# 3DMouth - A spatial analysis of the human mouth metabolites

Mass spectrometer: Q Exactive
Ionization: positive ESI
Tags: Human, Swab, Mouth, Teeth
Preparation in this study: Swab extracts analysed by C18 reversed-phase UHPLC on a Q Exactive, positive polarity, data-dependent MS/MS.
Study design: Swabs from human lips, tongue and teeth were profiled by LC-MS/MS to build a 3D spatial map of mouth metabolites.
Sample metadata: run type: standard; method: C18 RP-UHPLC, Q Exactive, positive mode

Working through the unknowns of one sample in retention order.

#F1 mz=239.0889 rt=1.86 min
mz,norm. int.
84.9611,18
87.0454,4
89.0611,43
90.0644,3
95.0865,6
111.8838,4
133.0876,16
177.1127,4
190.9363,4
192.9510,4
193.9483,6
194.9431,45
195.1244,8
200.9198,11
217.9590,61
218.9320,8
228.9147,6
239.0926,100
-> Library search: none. Formula: undetermined. Fragments with one fitting formula: 95.0865 C7H11+, 89.0611 C4H9O2+, 87.0454 C4H7O2+. Possible markers: 89.0611 (polyethylene glycol unit).

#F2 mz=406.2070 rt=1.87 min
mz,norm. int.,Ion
83.0504,5,C5H7O+
85.1085,4,
111.0455,9,C6H7O2+
155.0700,93,C8H11O3+
156.0753,7,
173.0806,31,C8H13O4+
217.1098,19,C13H15NO2+•
253.2933,5,
261.1353,5,C12H21O6+
345.1590,7,
389.1803,100,C18H29O9+
390.1906,28,C18H30O9+•
-> Tentatively 1,4,7,14,17-pentaoxacyclotricosane-8,13,18,23-tetrone, O=C1CCCCC(=O)OCCOC(=O)CCCCC(=O)OCCOCCO1 or a related isomer (C18H28O9, [M+NH4]+). Likely class: Carboxylic acids and derivatives.
Possible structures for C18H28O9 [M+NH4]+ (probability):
1,4,7,14,17-pentaoxacyclotricosane-8,13,18,23-tetrone, O=C1CCCCC(=O)OCCOC(=O)CCCCC(=O)OCCOCCO1, p=0.38
something else, p=0.62

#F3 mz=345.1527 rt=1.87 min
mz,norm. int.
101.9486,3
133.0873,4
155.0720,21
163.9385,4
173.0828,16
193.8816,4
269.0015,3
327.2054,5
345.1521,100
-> Ion formula probably C14H26NaO8+. This ion alone may not settle the call.

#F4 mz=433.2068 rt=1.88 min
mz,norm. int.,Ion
83.0496,7,C5H7O+
111.0443,14,C6H7O2+
127.0753,4,C7H11O2+
129.0546,4,C6H9O3+
155.0701,100,C8H11O3+
156.0735,10,
173.0807,22,C8H13O4+
217.1068,15,C10H17O5+
389.1801,9,C18H29O9+
433.2063,36,C20H33O10+ precursor
-> [M+H]+ of C20H32O10; best candidate, uncertain: 1,4,7,14,17,20-hexaoxacyclohexacosane-8,13,21,26-tetrone, O=C1CCCCC(=O)OCCOCCOC(=O)CCCCC(=O)OCCOCCO1. Likely class: Carboxylic acids and derivatives.
Possible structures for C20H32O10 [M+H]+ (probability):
1,4,7,14,17,20-hexaoxacyclohexacosane-8,13,21,26-tetrone, O=C1CCCCC(=O)OCCOCCOC(=O)CCCCC(=O)OCCOCCO1, p=0.67
something else, p=0.33

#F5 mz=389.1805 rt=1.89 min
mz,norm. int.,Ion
83.0496,9,C5H7O+
111.0442,17,C6H7O2+
127.0753,5,C7H11O2+
129.0543,5,C6H9O3+
149.0232,81,C8H5O3+
155.0700,100,C8H11O3+
156.0736,12,
167.0334,8,C8H7O4+
173.0806,33,C8H13O4+
217.1065,18,C10H17O5+
261.1334,4,C12H21O6+
345.1547,6,C16H25O8+
389.1800,40,C18H29O9+ precursor
-> [M+H]+ of C18H28O9; best candidate, uncertain: 1,4,7,14,17-pentaoxacyclotricosane-8,13,18,23-tetrone, O=C1CCCCC(=O)OCCOC(=O)CCCCC(=O)OCCOCCO1.
Possible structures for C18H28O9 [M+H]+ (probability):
1,4,7,14,17-pentaoxacyclotricosane-8,13,18,23-tetrone, O=C1CCCCC(=O)OCCOC(=O)CCCCC(=O)OCCOCCO1, p=0.65
something else, p=0.35

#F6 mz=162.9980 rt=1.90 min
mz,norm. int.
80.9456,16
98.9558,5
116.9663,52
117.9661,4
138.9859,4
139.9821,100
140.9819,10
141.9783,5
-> Likely inorganic or metal-containing ion.

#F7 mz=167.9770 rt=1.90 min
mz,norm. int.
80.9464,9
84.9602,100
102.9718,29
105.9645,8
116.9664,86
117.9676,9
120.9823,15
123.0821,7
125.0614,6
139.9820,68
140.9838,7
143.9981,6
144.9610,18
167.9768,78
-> Likely inorganic or metal-containing ion.

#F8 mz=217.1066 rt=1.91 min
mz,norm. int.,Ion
83.0497,15,C5H7O+
87.0445,5,C4H7O2+
89.0601,6,C4H9O2+
101.0600,11,C5H9O2+
111.0443,50,C6H7O2+
127.0757,6,C7H11O2+
129.0547,21,C6H9O3+
155.0701,100,C8H11O3+
156.0737,12,
172.1357,5,
173.0807,63,C8H13O4+
174.0842,6,
194.9434,41,
195.9463,6,
199.0963,10,C10H15O4+
217.1061,92,C10H17O5+ precursor
-> [M+H]+ of C10H16O5; best candidate, uncertain: Lactone G (AA-DEG), O=C1CCCCC(=O)OCCOCCO1.
Possible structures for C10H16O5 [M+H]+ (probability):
Lactone G (AA-DEG), O=C1CCCCC(=O)OCCOCCO1, p=0.62
something else, p=0.38

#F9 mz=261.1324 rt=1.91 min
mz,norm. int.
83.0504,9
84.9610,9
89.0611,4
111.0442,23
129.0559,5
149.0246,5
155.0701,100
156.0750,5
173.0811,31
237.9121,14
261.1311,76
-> Probably not a sample metabolite as such: magnesium adduct ion, MgC12H19N3O2+.

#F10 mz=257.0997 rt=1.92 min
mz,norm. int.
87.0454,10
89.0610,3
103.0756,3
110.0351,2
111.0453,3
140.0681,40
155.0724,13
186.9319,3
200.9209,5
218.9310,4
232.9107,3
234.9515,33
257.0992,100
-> Ion formula C10H18NaO6+; adduct and structure open. This ion alone may not settle the call.

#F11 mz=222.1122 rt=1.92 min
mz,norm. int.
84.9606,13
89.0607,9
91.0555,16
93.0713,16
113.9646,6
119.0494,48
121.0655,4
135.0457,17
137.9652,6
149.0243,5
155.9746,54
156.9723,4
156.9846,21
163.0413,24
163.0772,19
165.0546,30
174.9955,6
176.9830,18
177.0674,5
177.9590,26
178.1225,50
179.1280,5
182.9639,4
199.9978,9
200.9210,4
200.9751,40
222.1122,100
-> Ion formula C12H16NO3+; adduct and structure open.

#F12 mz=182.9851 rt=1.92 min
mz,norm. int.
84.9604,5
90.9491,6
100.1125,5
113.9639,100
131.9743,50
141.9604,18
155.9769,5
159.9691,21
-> Likely inorganic or metal-containing ion.

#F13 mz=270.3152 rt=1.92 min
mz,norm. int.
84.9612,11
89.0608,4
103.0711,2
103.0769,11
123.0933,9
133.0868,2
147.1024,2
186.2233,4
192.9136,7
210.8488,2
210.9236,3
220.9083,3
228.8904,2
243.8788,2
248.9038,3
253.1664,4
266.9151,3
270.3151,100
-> Ion formula probably C18H40N+. A better scan would help confirm this.

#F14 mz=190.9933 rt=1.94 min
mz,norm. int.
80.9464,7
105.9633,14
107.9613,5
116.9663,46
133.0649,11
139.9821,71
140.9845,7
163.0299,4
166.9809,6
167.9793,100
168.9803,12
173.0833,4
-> Likely inorganic or metal-containing ion.

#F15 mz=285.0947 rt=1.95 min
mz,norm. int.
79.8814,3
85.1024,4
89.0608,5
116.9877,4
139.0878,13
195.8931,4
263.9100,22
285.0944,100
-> Ion formula probably C11H18NaO7+. This ion alone may not settle the call.

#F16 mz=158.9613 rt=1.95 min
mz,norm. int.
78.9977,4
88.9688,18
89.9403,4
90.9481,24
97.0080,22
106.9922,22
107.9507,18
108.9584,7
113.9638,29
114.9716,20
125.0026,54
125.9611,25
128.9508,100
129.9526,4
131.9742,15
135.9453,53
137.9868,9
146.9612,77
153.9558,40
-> Likely inorganic or metal-containing ion.

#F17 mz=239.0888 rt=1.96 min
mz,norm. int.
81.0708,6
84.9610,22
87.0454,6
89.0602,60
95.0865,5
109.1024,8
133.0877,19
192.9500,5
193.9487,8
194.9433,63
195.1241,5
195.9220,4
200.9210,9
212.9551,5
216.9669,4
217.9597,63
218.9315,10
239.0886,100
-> Ion formula C10H16NaO5+; adduct and structure open. This ion alone may not settle the call.

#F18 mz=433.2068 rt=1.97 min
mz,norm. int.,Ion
83.0497,7,C5H7O+
111.0443,14,C6H7O2+
127.0754,5,C7H11O2+
155.0701,100,C8H11O3+
156.0735,10,
173.0807,23,C8H13O4+
217.1068,15,C10H17O5+
389.1801,8,C18H29O9+
433.2064,35,C20H33O10+ precursor
-> [M+H]+ of C20H32O10; best candidate, uncertain: 1,4,7,14,17,20-hexaoxacyclohexacosane-8,13,21,26-tetrone, O=C1CCCCC(=O)OCCOCCOC(=O)CCCCC(=O)OCCOCCO1. Likely class: Carboxylic acids and derivatives.
Possible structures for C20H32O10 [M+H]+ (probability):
1,4,7,14,17,20-hexaoxacyclohexacosane-8,13,21,26-tetrone, O=C1CCCCC(=O)OCCOCCOC(=O)CCCCC(=O)OCCOCCO1, p=0.67
something else, p=0.33

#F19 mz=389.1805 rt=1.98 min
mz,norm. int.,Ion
83.0496,7,C5H7O+
111.0444,16,C6H7O2+
127.0754,5,C7H11O2+
149.0232,71,C8H5O3+
155.0701,100,C8H11O3+
156.0737,10,
167.0336,7,C8H7O4+
173.0808,33,C8H13O4+
217.1067,16,C10H17O5+
389.1800,40,C18H29O9+ precursor
-> [M+H]+ of C18H28O9; best candidate, uncertain: 1,4,7,14,17-pentaoxacyclotricosane-8,13,18,23-tetrone, O=C1CCCCC(=O)OCCOC(=O)CCCCC(=O)OCCOCCO1.
Possible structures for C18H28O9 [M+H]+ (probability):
1,4,7,14,17-pentaoxacyclotricosane-8,13,18,23-tetrone, O=C1CCCCC(=O)OCCOC(=O)CCCCC(=O)OCCOCCO1, p=0.65
something else, p=0.35
